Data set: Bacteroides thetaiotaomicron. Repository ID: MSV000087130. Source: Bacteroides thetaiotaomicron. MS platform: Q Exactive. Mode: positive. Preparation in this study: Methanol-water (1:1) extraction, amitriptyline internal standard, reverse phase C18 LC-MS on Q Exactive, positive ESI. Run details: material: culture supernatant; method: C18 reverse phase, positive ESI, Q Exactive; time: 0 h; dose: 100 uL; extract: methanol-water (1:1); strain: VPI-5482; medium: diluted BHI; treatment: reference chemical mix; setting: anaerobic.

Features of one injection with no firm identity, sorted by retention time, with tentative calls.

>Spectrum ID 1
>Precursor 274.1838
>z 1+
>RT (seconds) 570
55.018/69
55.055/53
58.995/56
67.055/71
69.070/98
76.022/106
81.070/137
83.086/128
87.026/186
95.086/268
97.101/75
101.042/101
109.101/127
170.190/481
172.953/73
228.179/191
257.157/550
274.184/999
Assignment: Tentatively 2-decyl-1,3-thiazolidine-4-carboxylic acid, CCCCCCCCCCC1NC(C(=O)O)CS1 or a related isomer (C14H27NO2S, [M+H]+). Likely class: Carboxylic acids and derivatives.
Possible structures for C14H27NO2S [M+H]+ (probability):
59% 2-decyl-1,3-thiazolidine-4-carboxylic acid, CCCCCCCCCCC1NC(C(=O)O)CS1
41% none of these
Peak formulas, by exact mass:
55.018 C3H3O+
55.055 C4H7+
58.995 C2H3S+
67.055 C5H7+
69.070 C5H9+
76.022 C2H6NS+ loss of C12H22O2
81.070 C6H9+ loss of C8H19NO2S
83.086 C6H11+ loss of C8H17NO2S
87.026 C4H7S+ loss of C10H21NO2
95.086 C7H11+ loss of C7H17NO2S
97.101 C7H13+ loss of C7H15NO2S
101.042 C5H9S+ loss of C9H19NO2
109.101 C8H13+ loss of C6H15NO2S
170.190 C11H24N+ loss of C3H4O2S
228.179 C13H26NS+ loss of CH2O2
257.157 C14H25O2S+ loss of NH3
274.184 C14H28NO2S+ precursor

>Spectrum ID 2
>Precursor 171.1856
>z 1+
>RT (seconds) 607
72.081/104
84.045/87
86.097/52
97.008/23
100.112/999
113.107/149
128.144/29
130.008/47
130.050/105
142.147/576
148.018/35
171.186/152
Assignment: Ion C10H23N2+, likely [M+H]+ of C10H22N2; structure open.
Possible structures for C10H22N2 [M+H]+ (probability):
17% N,N,N',N'-tetraethylethene-1,2-diamine, CCN(C=CN(CC)CC)CC
83% none of these
Peak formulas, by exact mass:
72.081 C4H10N+ loss of C6H13N
86.097 C5H12N+ loss of C5H11N
100.112 C6H14N+ loss of C4H9N
113.107 C6H13N2+ loss of C4H10
171.186 C10H23N2+ precursor

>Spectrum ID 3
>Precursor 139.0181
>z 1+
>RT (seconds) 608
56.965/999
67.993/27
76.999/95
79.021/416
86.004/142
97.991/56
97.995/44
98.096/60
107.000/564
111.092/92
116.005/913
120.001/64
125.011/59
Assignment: Likely calcium adduct ion: CaC4H7N2O+.

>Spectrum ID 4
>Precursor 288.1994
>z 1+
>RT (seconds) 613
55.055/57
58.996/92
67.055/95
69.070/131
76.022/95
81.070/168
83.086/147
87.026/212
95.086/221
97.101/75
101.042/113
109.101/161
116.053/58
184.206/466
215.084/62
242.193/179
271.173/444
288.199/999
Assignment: Tentatively 2-undecyl-1,3-thiazolidine-4-carboxylic Acid, CCCCCCCCCCCC1NC(C(=O)O)CS1 or a related isomer (C15H29NO2S, [M+H]+). Likely class: Carboxylic acids and derivatives.
Possible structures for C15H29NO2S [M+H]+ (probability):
58% 2-undecyl-1,3-thiazolidine-4-carboxylic Acid, CCCCCCCCCCCC1NC(C(=O)O)CS1
10% 2-undecan-2-yl-1,3-thiazolidine-4-carboxylic acid, CCCCCCCCCC(C)C1NC(C(=O)O)CS1
32% none of these
Peak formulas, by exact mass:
55.055 C4H7+
58.996 C2H3S+
67.055 C5H7+
69.070 C5H9+
76.022 C2H6NS+
81.070 C6H9+
83.086 C6H11+
87.026 C4H7S+
95.086 C7H11+ loss of C8H19NO2S
97.101 C7H13+ loss of C8H17NO2S
101.042 C5H9S+ loss of C10H21NO2
109.101 C8H13+ loss of C7H17NO2S
116.053 C5H10NS+ loss of C10H20O2
184.206 C12H26N+ loss of C3H4O2S
242.193 C14H28NS+ loss of CH2O2
271.173 C15H27O2S+ loss of NH3
288.199 C15H30NO2S+ precursor

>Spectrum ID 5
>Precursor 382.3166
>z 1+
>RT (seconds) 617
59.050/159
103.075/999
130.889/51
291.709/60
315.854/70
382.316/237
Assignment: Fragments with one fitting formula: 103.075 C5H11O2+, 59.050 C3H7O+.

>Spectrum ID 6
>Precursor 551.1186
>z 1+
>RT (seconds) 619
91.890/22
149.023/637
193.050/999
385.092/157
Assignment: Likely O=C(O)c1ccc(C(=O)OCCOC(=O)c2ccc(C(=O)OCCOC(=O)c3ccc(C(=O)O)cc3)cc2)cc1 (C28H22O12, [M+H]+). Likely class: Carboxylic acids and derivatives.
Possible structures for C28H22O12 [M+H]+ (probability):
74% O=C(O)c1ccc(C(=O)OCCOC(=O)c2ccc(C(=O)OCCOC(=O)c3ccc(C(=O)O)cc3)cc2)cc1
26% none of these
Peak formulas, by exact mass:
149.023 C8H5O3+ (piece *C(=O)c1ccc(C(=O)O)cc1)
193.050 C10H9O4+ (piece *CCOC(=O)c1ccc(C(=O)O)cc1)
385.092 C20H17O8+ (piece *CCOC(=O)c1ccc(C(=O)OCCOC(=O)c2ccc(C(=O)O)cc2)cc1)

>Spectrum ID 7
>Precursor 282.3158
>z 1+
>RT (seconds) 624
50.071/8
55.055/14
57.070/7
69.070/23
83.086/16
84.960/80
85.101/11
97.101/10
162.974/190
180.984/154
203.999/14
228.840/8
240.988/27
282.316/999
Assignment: Fragments with one fitting formula: 97.101 C7H13+, 85.101 C6H13+, 83.086 C6H11+, 69.070 C5H9+, 55.055 C4H7+.

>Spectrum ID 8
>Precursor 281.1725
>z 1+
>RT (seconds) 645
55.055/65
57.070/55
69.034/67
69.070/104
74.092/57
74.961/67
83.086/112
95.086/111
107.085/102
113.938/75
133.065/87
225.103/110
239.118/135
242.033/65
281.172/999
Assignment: Composition C14H26NaO4+; not identified further. Likely class: Fatty Acyls. This ion alone may not settle the call.
Peak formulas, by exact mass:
55.055 C4H7+
57.070 C4H9+
69.034 C4H5O+
69.070 C5H9+
83.086 C6H11+ loss of C8H15NaO4
95.086 C7H11+ loss of C7H15NaO4
107.085 C8H11+ loss of C6H15NaO4
133.065 C9H9O+ loss of C5H17NaO3
281.172 C14H26NaO4+ precursor

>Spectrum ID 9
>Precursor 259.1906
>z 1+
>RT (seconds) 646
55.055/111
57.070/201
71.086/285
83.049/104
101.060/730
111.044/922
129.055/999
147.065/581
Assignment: Likely Mono(2-ethylhexyl) adipate, CCCCC(CC)COC(=O)CCCCC(=O)O or a close isomer (C14H26O4, [M+H]+). Likely class: Fatty Acyls.
Possible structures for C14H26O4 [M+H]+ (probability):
40% Mono(2-ethylhexyl) adipate, CCCCC(CC)COC(=O)CCCCC(=O)O
4% Diisobutyl adipate, CC(C)COC(=O)CCCCC(=O)OCC(C)C
56% none of these
Peak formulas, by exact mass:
55.055 C4H7+
57.070 C4H9+
71.086 C5H11+ loss of C9H16O4
83.049 C5H7O+ loss of C9H20O3
101.060 C5H9O2+ loss of C9H18O2
111.044 C6H7O2+ loss of C8H20O2
129.055 C6H9O3+ loss of C8H18O
147.065 C6H11O4+ loss of C8H16

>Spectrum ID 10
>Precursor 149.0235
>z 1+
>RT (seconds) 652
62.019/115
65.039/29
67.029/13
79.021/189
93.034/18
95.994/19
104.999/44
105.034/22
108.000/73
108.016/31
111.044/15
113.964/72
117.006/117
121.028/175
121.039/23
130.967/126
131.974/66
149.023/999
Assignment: Composition C8H5O3+; not identified further. This scan alone may not settle the call.

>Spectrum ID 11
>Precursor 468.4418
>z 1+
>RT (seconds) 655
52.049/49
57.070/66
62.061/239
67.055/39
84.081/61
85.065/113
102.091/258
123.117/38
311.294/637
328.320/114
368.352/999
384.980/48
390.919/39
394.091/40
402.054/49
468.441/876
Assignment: Likely CCCCCCCCCCCCCCCCCC(=O)OCCN1C(C)(C)CC(O)CC1(C)C or a close isomer (C29H57NO3, [M+H]+). Likely class: Fatty Acyls.
Possible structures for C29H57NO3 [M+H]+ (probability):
71% CCCCCCCCCCCCCCCCCC(=O)OCCN1C(C)(C)CC(O)CC1(C)C
29% none of these
Peak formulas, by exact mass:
57.070 C4H9+
62.061 C2H8NO+
84.081 C5H10N+
85.065 C5H9O+
102.091 C5H12NO+
311.294 C20H39O2+ loss of C9H19NO
328.320 C20H42NO2+ loss of C9H16O
368.352 C23H46NO2+ loss of C6H12O
468.441 C29H58NO3+ precursor

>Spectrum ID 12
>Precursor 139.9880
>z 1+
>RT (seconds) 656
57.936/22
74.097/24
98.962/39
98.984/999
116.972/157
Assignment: Reads as inorganic or metal-containing ion.

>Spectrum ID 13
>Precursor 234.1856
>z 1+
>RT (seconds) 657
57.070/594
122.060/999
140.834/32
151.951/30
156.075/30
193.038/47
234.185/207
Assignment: Ion C15H24NO+, likely [M+H]+ of C15H23NO; structure open.
Peak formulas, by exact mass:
57.070 C4H9+ loss of C11H15NO
122.060 C7H8NO+ loss of C8H16
234.185 C15H24NO+ precursor

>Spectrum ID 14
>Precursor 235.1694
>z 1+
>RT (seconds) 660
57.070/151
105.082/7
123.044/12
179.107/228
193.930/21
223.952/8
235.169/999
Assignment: Likely 3,5-Ditert-butyl-4-hydroxybenzaldehyde, CC(C)(C)c1cc(C=O)cc(C(C)(C)C)c1O (C15H22O2, [M+H]+).
Possible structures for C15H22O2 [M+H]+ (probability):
88% 3,5-Ditert-butyl-4-hydroxybenzaldehyde, CC(C)(C)c1cc(C=O)cc(C(C)(C)C)c1O
6% 3,5-Di-tert-butylsalicylaldehyde, CC(C)(C)c1cc(C=O)c(O)c(C(C)(C)C)c1
6% none of these
Peak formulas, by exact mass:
57.070 C4H9+ (piece *C(C)(C)C)
123.044 C7H7O2+ loss of C8H16
179.107 C11H15O2+ (piece *c1cc(C=O)cc(C(C)(C)C)c1O)
235.169 C15H23O2+ precursor

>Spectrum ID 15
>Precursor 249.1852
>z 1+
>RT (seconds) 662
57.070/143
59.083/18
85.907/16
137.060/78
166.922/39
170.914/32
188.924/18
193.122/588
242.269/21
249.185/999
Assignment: Likely 3',5'-Bis(tert-butyl)-4'-hydroxyacetophenone, CC(=O)c1cc(C(C)(C)C)c(O)c(C(C)(C)C)c1 (C16H24O2, [M+H]+).
Possible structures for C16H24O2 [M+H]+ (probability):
75% 3',5'-Bis(tert-butyl)-4'-hydroxyacetophenone, CC(=O)c1cc(C(C)(C)C)c(O)c(C(C)(C)C)c1
3% 1-(3,5-ditert-butyl-2-hydroxyphenyl)ethanone, CC(=O)c1cc(C(C)(C)C)cc(C(C)(C)C)c1O
3% 7-tert-butyl-2,2,8-trimethyl-3,4-dihydrochromen-6-ol, Cc1c2c(cc(O)c1C(C)(C)C)CCC(C)(C)O2
19% none of these
Peak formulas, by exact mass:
57.070 C4H9+ (piece *C(C)(C)C)
137.060 C8H9O2+ loss of C8H16
193.122 C12H17O2+ (piece *c1cc(C(C)=O)cc(C(C)(C)C)c1O)
249.185 C16H25O2+ precursor
